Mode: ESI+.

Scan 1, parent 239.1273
81.071 | 0.35 C6H9+ / 95.086 | 0.37 C7H11+ / 107.086 | 0.34 C8H11+ / 109.102 | 0.31 C8H13+ / 119.086 | 0.52 C9H11+
121.102 | 0.62 C9H13+ / 123.081 | 0.43 C8H11O+ / 133.102 | 0.30 C10H13+ / 135.081 | 0.26 C9H11O+ / 161.133 | 0.47 C12H17+ (CH2O4 lost)
165.089 | 1.00 / 175.112 | 0.39 C12H15O+ (CH2O2 + H2O lost) / 175.149 | 0.34 / 179.107 | 0.30 C11H15O2+ (C2H4O2 lost) / 185.133 | 0.35
193.122 | 0.35 / 203.107 | 0.28 C13H15O2+ (2 H2O lost) / 203.144 | 0.58 / 221.045 | 0.60 / 221.118 | 0.28 C13H17O3+ (H2O lost)
221.154 | 0.64 / 239.127 | 0.37 C13H19O4+ precursor
Result: Composition C13H19O4+; not identified further. This scan alone may not settle the call. Confidence 0.92. Eluted at 765 s.

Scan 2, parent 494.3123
67.055 | 0.16 C5H7+ / 81.071 | 0.16 C6H9+ / 95.086 | 0.10 C7H11+ / 109.102 | 0.15 C8H13+ / 116.071 | 0.19 C5H10NO2+
120.081 | 0.20 C8H10N+ / 136.076 | 0.19 C8H10NO+ / 151.112 | 0.13 C10H15O+ / 165.055 | 0.23 C9H9O3+ / 181.050 | 0.53 C9H9O4+
182.082 | 0.19 C9H12NO3+ / 203.071 | 0.11 C12H11O3+ / 245.154 | 0.51 C16H21O2+ / 258.186 | 0.50 C17H24NO+ / 277.217 | 0.20 C18H29O2+
287.165 | 1.00 C18H23O3+ / 304.192 | 0.19 C18H26NO3+ / 312.197 | 0.69 / 313.179 | 0.22 / 330.207 | 0.36 C20H28NO3+
394.275 | 0.11 C26H36NO2+ / 395.259 | 0.16 C26H35O3+ (CH9NO4 lost)
Result: Ion C27H44NO7+, likely [M+H]+ of C27H43NO7; structure open. Confidence 0.86. Eluted at 764 s.

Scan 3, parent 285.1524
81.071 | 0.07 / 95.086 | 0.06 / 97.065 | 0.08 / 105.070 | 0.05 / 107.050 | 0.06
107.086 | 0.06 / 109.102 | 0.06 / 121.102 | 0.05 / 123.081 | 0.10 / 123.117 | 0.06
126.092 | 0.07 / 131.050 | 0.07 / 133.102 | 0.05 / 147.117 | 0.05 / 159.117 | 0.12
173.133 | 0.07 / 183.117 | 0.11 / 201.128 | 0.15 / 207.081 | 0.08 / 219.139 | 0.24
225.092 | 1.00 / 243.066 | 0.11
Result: Ion formula probably C15H25O3S+. Eluted at 764 s.

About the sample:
Source given for the study: C57BL/6
Acquired on: Q-Exactive
Preparation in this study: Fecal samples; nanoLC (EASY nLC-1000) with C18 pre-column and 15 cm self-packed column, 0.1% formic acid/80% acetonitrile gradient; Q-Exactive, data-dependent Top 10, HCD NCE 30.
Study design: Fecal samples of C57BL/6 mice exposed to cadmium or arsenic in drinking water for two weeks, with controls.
Sample: method: nanoLC Q-Exactive positive DDA
Study: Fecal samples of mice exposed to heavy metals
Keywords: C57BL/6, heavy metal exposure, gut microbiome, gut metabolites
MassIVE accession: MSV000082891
